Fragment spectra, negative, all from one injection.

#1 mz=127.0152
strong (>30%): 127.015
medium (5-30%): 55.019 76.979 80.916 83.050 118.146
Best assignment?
Ion formula probably C4H3N2O3-. The spectrum may be mixed. tR 18 s. CE 35.

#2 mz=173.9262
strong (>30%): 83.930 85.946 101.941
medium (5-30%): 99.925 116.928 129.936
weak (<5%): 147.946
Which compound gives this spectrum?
Reads as inorganic or metal-containing ion. tR 38 s. CE 35.

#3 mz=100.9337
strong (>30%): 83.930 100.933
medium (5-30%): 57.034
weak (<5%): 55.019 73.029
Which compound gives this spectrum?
Formula: undetermined. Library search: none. tR 42 s. CE 35.

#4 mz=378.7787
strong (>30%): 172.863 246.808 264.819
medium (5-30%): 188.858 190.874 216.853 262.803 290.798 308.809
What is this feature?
Reads as inorganic or metal-containing ion. tR 43 s. CE 35.

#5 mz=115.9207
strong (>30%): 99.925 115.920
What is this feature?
Reads as inorganic or metal-containing ion. tR 45 s. CE 35.

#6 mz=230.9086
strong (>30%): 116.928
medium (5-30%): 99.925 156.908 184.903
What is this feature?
Reads as inorganic or metal-containing ion. tR 48 s. CE 35.

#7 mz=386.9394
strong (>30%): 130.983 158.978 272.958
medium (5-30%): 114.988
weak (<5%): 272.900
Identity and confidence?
Reads as inorganic or metal-containing ion. tR 50 s. CE 35.

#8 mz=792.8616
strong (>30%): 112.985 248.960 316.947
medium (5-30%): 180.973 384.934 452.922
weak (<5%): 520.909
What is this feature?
Probably not a sample metabolite as such: salt cluster ion, C12H8O20F6Na9-. tR 52 s. CE 35.

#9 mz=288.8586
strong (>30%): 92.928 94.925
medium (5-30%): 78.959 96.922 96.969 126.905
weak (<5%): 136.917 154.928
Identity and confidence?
Reads as inorganic or metal-containing ion. tR 59 s. CE 35.

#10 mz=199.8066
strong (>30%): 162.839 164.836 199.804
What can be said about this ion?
Reads as inorganic or metal-containing ion. tR 60 s. CE 35.

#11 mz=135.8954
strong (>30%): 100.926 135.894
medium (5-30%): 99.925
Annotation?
Reads as inorganic or metal-containing ion. tR 66 s. CE 35.

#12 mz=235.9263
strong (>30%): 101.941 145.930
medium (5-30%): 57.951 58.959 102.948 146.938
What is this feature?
Reads as inorganic or metal-containing ion. tR 87 s. CE 35.

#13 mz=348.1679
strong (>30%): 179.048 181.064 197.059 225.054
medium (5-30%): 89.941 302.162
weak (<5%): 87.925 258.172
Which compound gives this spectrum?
Formula: undetermined. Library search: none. tR 90 s. CE 35.

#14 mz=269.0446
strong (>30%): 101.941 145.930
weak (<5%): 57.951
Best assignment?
Reads as inorganic or metal-containing ion. tR 91 s. CE 35.

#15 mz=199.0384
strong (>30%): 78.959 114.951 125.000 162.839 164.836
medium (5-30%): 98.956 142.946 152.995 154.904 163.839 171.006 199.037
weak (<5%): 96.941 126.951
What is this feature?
Ion formula probably C5H12O6P-. tR 99 s. CE 35.
Assigned peaks: 199.037 C5H12O6P- (precursor); 171.006 C3H8O6P- loss of C2H4; 152.995 C3H6O5P- loss of C2H6O; 125.000 C2H6O4P- loss of C3H6O2; 78.959 O3P-

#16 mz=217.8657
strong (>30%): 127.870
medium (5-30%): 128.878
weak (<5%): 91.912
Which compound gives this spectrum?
Reads as inorganic or metal-containing ion. tR 107 s. CE 35.

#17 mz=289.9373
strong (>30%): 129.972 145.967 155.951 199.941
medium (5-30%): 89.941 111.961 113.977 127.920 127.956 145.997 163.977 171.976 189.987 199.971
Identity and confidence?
Reads as inorganic or metal-containing ion. tR 129 s. CE 35.

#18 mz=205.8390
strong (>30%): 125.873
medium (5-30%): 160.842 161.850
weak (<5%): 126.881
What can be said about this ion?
Reads as inorganic or metal-containing ion. tR 137 s. CE 35.

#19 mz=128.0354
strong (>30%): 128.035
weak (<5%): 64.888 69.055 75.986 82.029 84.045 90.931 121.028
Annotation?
Composition C5H6NO3-; not identified further. tR 145 s. CE 35.

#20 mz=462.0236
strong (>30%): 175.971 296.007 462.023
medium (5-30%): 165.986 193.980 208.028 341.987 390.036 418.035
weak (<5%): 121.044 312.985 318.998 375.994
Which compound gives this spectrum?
Formula: undetermined. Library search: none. tR 164 s. CE 35.

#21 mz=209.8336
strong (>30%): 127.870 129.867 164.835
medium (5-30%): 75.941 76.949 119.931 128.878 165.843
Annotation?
Reads as inorganic or metal-containing ion. tR 181 s. CE 35.

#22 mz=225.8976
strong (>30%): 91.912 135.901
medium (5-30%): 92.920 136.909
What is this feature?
Reads as inorganic or metal-containing ion. tR 183 s. CE 35.

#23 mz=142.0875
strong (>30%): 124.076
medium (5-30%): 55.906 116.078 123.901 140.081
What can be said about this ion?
Ion C7H12NO2-, likely [M-H]- of C7H13NO2; structure open. tR 198 s. CE 35.
Assigned peaks: 124.076 C7H10NO- loss of H2O

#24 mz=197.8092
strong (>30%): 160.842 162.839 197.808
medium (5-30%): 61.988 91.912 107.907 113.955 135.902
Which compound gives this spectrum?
Reads as inorganic or metal-containing ion. tR 213 s. CE 35.

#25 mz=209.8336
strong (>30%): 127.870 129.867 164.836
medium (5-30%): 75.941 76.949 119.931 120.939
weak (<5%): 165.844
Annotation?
Reads as inorganic or metal-containing ion. tR 230 s. CE 35.

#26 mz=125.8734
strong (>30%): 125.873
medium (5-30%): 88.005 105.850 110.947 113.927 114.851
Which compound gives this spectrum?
Reads as inorganic or metal-containing ion. tR 244 s. CE 35.

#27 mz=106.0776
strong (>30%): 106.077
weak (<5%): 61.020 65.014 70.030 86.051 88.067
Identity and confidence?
Mass differences fit H2O to 88.067, C2H7N to 61.020. Formula: undetermined. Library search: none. tR 270 s. CE 35.

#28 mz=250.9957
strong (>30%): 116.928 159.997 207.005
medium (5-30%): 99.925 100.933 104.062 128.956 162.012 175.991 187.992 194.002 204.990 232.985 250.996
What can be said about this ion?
Mass differences fit CO2 to 207.005, CH2O2 to 204.990. Formula: undetermined. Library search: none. tR 270 s. CE 35.

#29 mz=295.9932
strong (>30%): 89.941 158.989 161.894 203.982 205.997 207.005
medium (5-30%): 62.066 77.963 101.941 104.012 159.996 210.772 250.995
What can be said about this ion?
Formula candidates: C6H7N3O9P-, score 0.54. If right, neutral C6H8N3O9P, [M-H]-. Under C6H7N3O9P-: assigned ions: 205.997 C4H5N3O5P-, 203.982 C4H3N3O5P-. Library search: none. tR 270 s. CE 35.

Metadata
Organism: Homo sapiens
Instrument: Thermo Orbitrap Fusion Lumos Tribrid
Method: reversed-phase negative mode
Clinical group: leukemia
Material: pre-infusion CD19 CAR-T cells
Run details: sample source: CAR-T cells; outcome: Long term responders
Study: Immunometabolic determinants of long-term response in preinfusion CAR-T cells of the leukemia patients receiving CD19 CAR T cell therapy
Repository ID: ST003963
